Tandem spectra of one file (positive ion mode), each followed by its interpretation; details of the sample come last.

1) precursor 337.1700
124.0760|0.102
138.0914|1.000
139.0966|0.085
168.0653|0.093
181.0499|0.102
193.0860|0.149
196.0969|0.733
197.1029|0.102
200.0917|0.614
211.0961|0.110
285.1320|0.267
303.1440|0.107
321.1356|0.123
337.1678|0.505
Unknown. RT = 2.1 min

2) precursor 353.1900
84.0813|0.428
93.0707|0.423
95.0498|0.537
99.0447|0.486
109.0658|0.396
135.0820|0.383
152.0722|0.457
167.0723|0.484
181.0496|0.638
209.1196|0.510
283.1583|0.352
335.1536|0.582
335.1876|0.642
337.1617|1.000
Small ions: 109.0658 C7H9O+, 99.0447 C5H7O2+, 93.0707 C7H9+, 84.0813 C5H10N+. Possible markers: 84.0813 (lysine or pipecolate immonium). RT = 2.1 min

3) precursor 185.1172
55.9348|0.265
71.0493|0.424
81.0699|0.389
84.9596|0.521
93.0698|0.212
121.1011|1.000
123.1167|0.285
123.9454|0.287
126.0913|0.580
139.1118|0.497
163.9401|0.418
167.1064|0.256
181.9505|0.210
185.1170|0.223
Ion C10H17O3+, likely [M+H]+ of C10H16O3; structure open. Estimated probability 0.81. RT = 2.1 min.
Peak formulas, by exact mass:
  185.1170 C10H17O3+ (precursor)
  167.1064 C10H15O2+ (loss of H2O)
  139.1118 C9H15O+ (loss of CH2O2)
  123.1167 C9H15+ (loss of CH2O3)
  93.0698 C7H9+ (loss of C3H8O3)
  81.0699 C6H9+
  71.0493 C4H7O+

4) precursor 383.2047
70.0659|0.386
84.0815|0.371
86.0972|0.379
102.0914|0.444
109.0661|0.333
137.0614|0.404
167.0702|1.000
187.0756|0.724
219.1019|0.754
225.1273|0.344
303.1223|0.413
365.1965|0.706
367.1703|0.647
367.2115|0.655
Mass differences fit H2O to 365.1965. Small ions: 109.0661 C7H9O+, 86.0972 C5H12N+, 84.0815 C5H10N+, 70.0659 C4H8N+. Possible markers: 86.0972 (leucine or isoleucine immonium), 84.0815 (lysine or pipecolate immonium), 70.0659 (proline immonium). RT = 2.1 min

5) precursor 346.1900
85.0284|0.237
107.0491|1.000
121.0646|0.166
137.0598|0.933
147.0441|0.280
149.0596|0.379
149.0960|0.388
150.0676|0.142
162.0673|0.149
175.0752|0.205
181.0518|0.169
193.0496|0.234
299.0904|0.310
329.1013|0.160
Small ions: 85.0284 C4H5O2+. RT = 2.0 min

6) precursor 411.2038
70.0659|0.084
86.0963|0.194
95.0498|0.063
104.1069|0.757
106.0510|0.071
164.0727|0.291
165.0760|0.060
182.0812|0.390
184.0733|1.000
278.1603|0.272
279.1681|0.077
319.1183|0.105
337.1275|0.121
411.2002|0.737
Small ions: 104.1069 C5H14NO+, 86.0963 C5H12N+, 70.0659 C4H8N+. Possible markers: 104.1069 (choline). RT = 2.1 min

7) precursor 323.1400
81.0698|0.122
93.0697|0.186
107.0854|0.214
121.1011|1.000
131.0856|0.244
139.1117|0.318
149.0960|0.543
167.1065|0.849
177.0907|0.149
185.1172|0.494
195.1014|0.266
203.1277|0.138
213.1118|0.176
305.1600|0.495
Small ions: 131.0856 C10H11+, 107.0854 C8H11+, 93.0697 C7H9+, 81.0698 C6H9+. RT = 2.1 min

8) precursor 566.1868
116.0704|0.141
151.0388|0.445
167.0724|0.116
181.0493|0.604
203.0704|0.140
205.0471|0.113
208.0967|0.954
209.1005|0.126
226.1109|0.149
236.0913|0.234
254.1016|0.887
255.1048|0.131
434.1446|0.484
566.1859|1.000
Mass differences fit C5H8O4 to 434.1446. Small ions: 116.0704 C5H10NO2+. RT = 2.1 min

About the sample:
Organism or sample type: Homo sapiens
Mass spectrometer: Q Exactive
Preparation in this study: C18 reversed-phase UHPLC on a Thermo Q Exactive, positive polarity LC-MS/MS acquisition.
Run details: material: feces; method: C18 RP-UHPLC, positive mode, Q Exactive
Study: ONR HumanStudy
